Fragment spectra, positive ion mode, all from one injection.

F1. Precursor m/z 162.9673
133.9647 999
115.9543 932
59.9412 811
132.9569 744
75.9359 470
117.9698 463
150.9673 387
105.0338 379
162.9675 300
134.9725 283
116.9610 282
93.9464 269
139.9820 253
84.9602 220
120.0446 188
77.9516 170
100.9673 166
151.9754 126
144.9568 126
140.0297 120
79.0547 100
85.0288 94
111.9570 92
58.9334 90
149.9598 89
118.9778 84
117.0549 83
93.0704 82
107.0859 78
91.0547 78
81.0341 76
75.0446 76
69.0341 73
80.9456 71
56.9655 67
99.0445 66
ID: Reads as inorganic or metal-containing ion. RT 0.9 min.

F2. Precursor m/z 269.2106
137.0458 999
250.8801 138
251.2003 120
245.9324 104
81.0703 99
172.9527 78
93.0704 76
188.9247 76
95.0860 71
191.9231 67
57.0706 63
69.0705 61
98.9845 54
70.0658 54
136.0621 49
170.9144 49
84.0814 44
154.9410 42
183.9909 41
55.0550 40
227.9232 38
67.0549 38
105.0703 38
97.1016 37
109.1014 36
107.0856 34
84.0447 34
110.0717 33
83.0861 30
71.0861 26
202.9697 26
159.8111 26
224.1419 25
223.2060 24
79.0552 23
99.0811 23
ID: The ion is C16H29O3+. This scan alone may not settle the call. Much of the strong signal is not assigned to this ion. RT 0.9 min.

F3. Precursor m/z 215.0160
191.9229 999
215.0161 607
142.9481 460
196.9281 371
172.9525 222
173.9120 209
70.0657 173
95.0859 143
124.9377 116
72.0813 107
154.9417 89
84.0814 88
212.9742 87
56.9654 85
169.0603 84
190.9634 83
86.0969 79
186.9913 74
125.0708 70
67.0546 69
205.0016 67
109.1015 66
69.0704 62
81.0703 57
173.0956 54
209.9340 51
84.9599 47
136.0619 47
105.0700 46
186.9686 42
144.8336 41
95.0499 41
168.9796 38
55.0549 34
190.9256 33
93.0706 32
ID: Formula: undetermined. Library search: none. RT 1.0 min.

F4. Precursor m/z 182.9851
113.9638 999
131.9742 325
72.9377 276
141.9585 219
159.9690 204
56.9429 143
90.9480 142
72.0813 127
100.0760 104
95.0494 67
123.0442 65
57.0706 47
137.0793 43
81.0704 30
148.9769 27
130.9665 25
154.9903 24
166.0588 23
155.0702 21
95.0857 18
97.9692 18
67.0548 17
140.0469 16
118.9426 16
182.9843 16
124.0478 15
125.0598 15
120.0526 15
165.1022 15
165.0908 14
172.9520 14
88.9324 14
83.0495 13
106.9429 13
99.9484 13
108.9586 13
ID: Reads as inorganic or metal-containing ion. RT 1.0 min.

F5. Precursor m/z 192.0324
146.0599 999
86.0063 966 C3H4NS+ (C3H6O4 lost)
174.0220 923 C6H8NO3S+ (H2O lost)
128.0165 686 C5H6NOS+ (CH2O2 + H2O lost)
174.0542 334
132.0115 310 C4H6NO2S+ (C2H4O2 lost)
146.0274 294 C5H8NO2S+ (CH2O2 lost)
94.0655 284 C6H8N+ (H2O4S lost)
150.0552 261
132.0442 184
144.0655 181 C6H10NO3+ (OS lost)
104.0530 177 C4H10NS+ (C2O4 lost)
56.0503 150 C3H6N+ (C3H4O4S lost)
98.0603 146 C5H8NO+ (CH2O3S lost)
99.0080 129 C4H3O3+ (C2H7NOS lost)
123.9648 119
58.9957 113 C2H3S+ (C4H7NO4 lost)
100.0220 111 C4H6NS+ (C2H4O4 lost)
151.9768 108
88.0397 101 C3H6NO2+ (C3H4O2S lost)
133.0317 96 C5H9O2S+ (CHNO2 lost)
192.0318 94 C6H10NO4S+ (precursor)
84.0449 89 C4H6NO+ (C2H4O3S lost)
61.0112 80 C2H5S+ (C4H5NO4 lost)
146.0966 79
90.9479 71
118.0652 63
186.9685 63
172.9524 61
76.0221 59 C2H6NS+ (C4H4O4 lost)
186.9291 55
105.0008 54 C3H5O2S+ (C3H5NO2 lost)
133.9662 53
164.0700 50
122.0271 50 C3H8NO2S+ (C3H2O2 lost)
69.9384 49
ID: C6H10NO4S+; most likely C6H9NO4S as [M+H]+. No structure assigned. Likely class: Carboxylic acids and derivatives. RT 1.0 min.
Structure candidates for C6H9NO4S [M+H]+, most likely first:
2-(carboxymethyl)-1,3-thiazolidine-4-carboxylic acid, O=C(O)CC1NC(C(=O)O)CS1 19%
2-methyl-1,3-thiazolidine-2,4-dicarboxylic acid, CC1(C(=O)O)NC(C(=O)O)CS1 3%
other 78%

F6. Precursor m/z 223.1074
120.0810 999 C8H10N+ (C3H5NO3 lost)
166.0863 370 C9H12NO2+ (C2H3NO lost)
177.1023 181 C10H13N2O+ (CH2O2 lost)
186.0902 96
223.1083 70 C11H15N2O3+ (precursor)
149.0236 70 C8H5O3+ (C3H10N2 lost)
185.0824 69
176.9453 63
217.9632 56
84.0813 55 C5H10N+ (C6H5NO3 lost)
93.0705 50 C7H9+ (C4H6N2O3 lost)
70.0658 48 C4H8N+ (C7H7NO3 lost)
199.9943 47
73.0291 44 C3H5O2+ (C8H10N2O lost)
176.9806 41
91.0549 41 C7H7+ (C4H8N2O3 lost)
108.0688 39
199.9525 37
119.9957 36
172.9521 30
88.0220 29
92.0579 29
69.0706 29
81.0705 27
145.1012 26
95.0859 26
79.0549 25
135.0803 25
158.9347 24
149.0591 23
69.0341 23
107.0863 22
121.1018 22
134.0271 21
154.9417 21
149.0969 21
ID: [M+H]+ of C11H14N2O3; probably Glycyl-phenylalanine, NCC(=O)NC(Cc1ccccc1)C(=O)O or a near isomer. RT 1.0 min.
Structure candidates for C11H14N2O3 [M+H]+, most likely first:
Glycyl-phenylalanine, NCC(=O)NC(Cc1ccccc1)C(=O)O 87%
other 13%

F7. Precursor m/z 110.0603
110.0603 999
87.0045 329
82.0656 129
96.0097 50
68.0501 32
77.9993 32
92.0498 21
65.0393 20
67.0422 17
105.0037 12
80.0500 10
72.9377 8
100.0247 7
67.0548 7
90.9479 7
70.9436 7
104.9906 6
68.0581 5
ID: Tentative composition C6H8NO+. RT 1.1 min.

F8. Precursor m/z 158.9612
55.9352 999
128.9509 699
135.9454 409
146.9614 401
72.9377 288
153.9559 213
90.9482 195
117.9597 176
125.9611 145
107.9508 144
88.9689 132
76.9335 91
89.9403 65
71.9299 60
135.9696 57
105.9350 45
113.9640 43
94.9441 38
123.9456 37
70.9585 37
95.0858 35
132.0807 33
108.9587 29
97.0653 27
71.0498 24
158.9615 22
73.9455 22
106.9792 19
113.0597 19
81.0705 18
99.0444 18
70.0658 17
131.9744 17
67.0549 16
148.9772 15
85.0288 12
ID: Reads as inorganic or metal-containing ion. RT 1.1 min.

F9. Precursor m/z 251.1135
137.0458 999 C5H5N4O+ (C6H10O2 lost)
251.1129 362 C11H15N4O3+ (precursor)
69.0705 107 C5H9+ (C6H6N4O3 lost)
70.0657 105 C4H8N+ (C7H7N3O3 lost)
97.0652 64 C6H9O+ (C5H6N4O2 lost)
84.0813 60 C5H10N+ (C6H5N3O3 lost)
188.9248 52
86.0971 49 C5H12N+ (C6H3N3O3 lost)
84.0447 44 C4H6NO+ (C7H9N3O2 lost)
57.0707 41 C4H9+ (C7H6N4O3 lost)
72.0814 36
95.0865 36
136.0614 35
81.0704 34
56.9655 33
196.9324 33
166.9453 33
67.0548 32
79.0548 31
121.1006 29
172.9534 27
205.0880 27
55.0549 27
194.9405 26
91.0548 26
59.0498 25
95.0498 24
170.9138 24
93.0704 23
227.9568 23
55.0184 22
56.0502 21
236.8064 21
53.9788 19
95.9773 19
97.1025 18
ID: C11H15N4O3+; most likely C11H14N4O3 as [M+H]+. No structure assigned. RT 1.2 min.

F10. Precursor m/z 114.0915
114.0915 999 C6H12NO+ (precursor)
68.0501 260 C4H6N+ (C2H6O lost)
72.9377 250
90.9481 133
79.0548 91 C6H7+ (H2O + NH3 lost)
86.0717 91
96.0812 81 C6H10N+ (H2O lost)
69.0705 77 C5H9+ (CH3NO lost)
86.0605 63 C4H8NO+ (C2H4 lost)
91.0577 49
71.0327 42
97.0652 38 C6H9O+ (NH3 lost)
72.0450 34 C3H6NO+ (C3H6 lost)
97.0116 34
104.0822 29
108.9585 29
72.0814 26 C4H10N+ (C2H2O lost)
91.0010 25
96.0445 22
69.0342 21 C4H5O+ (C2H7N lost)
70.0292 17 C3H4NO+ (C3H8 lost)
100.0062 17
73.0472 15
71.0496 13 C4H7O+ (C2H5N lost)
97.0288 12
55.0185 11 C3H3O+ (C3H9N lost)
67.0547 11 C5H7+ (CH5NO lost)
70.0656 11 C4H8N+ (C2H4O lost)
58.0657 10
86.0970 10
56.9654 9
71.0861 9
55.0548 8
97.0060 7
96.0274 6
96.0085 6
ID: Tentatively Caprolactam, OC1=NCCCCC1 (C6H11NO, [M+H]+). RT 1.2 min.
Structure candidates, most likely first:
Caprolactam, OC1=NCCCCC1 as [M+H]+ 67%
Aminocaproic acid, NCCCCCC(=O)O as [M+H-H2O]+ 4%
other 29%

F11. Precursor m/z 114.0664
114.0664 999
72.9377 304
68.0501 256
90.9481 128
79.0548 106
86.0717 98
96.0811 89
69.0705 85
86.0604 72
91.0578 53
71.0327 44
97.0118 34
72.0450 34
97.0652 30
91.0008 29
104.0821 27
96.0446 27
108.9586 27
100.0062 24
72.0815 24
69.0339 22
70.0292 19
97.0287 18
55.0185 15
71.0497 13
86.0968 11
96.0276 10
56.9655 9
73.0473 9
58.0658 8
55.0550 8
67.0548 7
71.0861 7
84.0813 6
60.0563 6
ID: The ion is C4H8N3O+. This scan alone may not settle the call. RT 1.2 min.

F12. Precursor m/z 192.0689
86.0063 999 C3H4NS+ (C4H10O3 lost)
174.0219 993
104.0533 777 C4H10NS+ (C3H4O3 lost)
144.0655 643 C6H10NO3+ (CH4S lost)
98.0604 573 C5H8NO+ (C2H6O2S lost)
128.0165 566 C5H6NOS+ (C2H8O2 lost)
56.0502 475 C3H6N+ (C4H8O3S lost)
150.0583 459 C5H12NO2S+ (C2H2O lost)
146.0604 432
132.0114 301 C4H6NO2S+ (C3H8O lost)
61.0114 281 C2H5S+ (C5H9NO3 lost)
133.0319 281 C5H9O2S+ (C2H5NO lost)
146.0271 157 C5H8NO2S+ (C2H6O lost)
123.9646 115
102.0550 90 C4H8NO2+ (C3H6OS lost)
174.0536 90
151.9763 82
58.9957 80 C2H3S+ (C5H11NO3 lost)
192.0653 79
94.0655 77 C6H8N+ (CH6O3S lost)
146.0966 63
100.0217 59 C4H6NS+ (C3H8O3 lost)
90.9480 48
84.0449 47 C4H6NO+ (C3H8O2S lost)
74.0605 45 C3H8NO+ (C4H6O2S lost)
55.9352 42
128.1073 39
132.0440 38
68.0499 37
105.0010 36
84.0809 35
118.0652 32
172.9522 31
88.0399 31
74.0239 30
72.9375 30
ID: Tentatively N-acetyl-dl-methionine, CSCCC(NC(C)=O)C(=O)O (C7H13NO3S, [M+H]+). Likely class: Carboxylic acids and derivatives. RT 1.3 min.
Structure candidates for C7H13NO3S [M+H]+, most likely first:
N-acetyl-dl-methionine, CSCCC(NC(C)=O)C(=O)O 68%
other 32%

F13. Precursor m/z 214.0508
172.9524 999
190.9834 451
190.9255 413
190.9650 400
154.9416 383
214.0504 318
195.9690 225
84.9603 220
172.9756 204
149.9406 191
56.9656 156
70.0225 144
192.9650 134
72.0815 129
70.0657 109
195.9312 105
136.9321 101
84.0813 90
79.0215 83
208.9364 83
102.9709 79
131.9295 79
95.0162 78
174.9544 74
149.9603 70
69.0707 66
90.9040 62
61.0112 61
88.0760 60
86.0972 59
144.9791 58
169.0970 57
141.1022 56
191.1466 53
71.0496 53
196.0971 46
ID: Tentative composition C7H13NNaO3S+. This ion alone may not settle the call. Much of the strong signal is not assigned to this ion. RT 1.3 min.

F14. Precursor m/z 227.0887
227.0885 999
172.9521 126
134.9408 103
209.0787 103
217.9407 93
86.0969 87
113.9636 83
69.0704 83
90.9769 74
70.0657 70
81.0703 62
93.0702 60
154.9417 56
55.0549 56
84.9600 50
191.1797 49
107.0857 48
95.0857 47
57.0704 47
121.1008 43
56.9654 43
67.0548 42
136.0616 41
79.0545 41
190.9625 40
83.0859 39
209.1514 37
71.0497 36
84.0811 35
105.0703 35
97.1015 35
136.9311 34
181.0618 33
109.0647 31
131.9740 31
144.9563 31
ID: Losses from the precursor: H2O to 209.0787. Low-mass fragments fit 97.1015 C7H13+, 95.0857 C7H11+, 84.0811 C5H10N+, 83.0859 C6H11+, 81.0703 C6H9+, 71.0497 C4H7O+, 69.0704 C5H9+, 67.0548 C5H7+, 57.0704 C4H9+, 55.0549 C4H7+. Formula: undetermined. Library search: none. RT 1.3 min.

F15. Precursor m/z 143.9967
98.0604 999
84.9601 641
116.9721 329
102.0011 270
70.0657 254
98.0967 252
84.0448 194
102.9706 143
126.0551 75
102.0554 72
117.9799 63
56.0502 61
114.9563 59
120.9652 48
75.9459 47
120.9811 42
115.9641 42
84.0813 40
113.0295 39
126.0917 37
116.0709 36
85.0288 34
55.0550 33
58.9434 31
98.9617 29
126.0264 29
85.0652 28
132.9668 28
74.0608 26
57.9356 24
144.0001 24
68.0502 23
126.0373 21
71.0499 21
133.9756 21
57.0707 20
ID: Reads as calcium adduct ion (CaC4H5N2Na+). This scan alone may not settle the call. RT 1.3 min.

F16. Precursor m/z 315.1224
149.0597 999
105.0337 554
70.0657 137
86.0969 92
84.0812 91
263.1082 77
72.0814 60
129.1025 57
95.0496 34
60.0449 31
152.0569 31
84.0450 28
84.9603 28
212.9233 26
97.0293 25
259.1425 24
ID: Low-mass fragments fit 129.1025 C6H13N2O+, 86.0969 C5H12N+, 84.0812 C5H10N+, 72.0814 C4H10N+, 70.0657 C4H8N+. Candidate ion formulas, none certain: C11H19N6O3S+ 0.25. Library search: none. RT 1.3 min.

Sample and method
Organism or sample type: Golden Syrian hamster
Instrument: Q Exactive Plus
Method: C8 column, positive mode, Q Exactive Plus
Treatment: antibiotics
Material: spleen
Health: uninfected
Data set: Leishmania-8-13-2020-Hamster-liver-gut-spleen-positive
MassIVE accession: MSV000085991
